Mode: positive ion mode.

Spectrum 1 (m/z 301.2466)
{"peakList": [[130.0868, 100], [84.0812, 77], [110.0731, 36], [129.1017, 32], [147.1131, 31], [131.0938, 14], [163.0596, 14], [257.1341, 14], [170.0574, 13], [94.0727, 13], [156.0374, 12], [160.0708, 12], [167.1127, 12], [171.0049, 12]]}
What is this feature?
[M+H]+ of C16H32N2O3; probably Lys-C10:0, CCCCCCCCCC(=O)NC(CCCCN)C(=O)O or a near isomer. RT = 4.5 min.
Peaks: 147.1131 = C6H15N2O2+ | 130.0868 = C6H12NO2+ | 129.1017 = C6H13N2O+ | 84.0812 = C5H10N+
Structure candidates for C16H32N2O3 [M+H]+, most likely first: Lys-C10:0, CCCCCCCCCC(=O)NC(CCCCN)C(=O)O (0.43) | C10:0 N-Acyl Lysine, CCCCCCCCCC(=O)NCCCCC(N)C(=O)O (0.05) | other (0.52)

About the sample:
Source given for the study: environmental samples
Mass spectrometer: maXis
Preparation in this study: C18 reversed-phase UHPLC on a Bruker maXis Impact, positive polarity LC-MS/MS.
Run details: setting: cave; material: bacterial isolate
Project: Cave Bacteria Metabolic Profiling
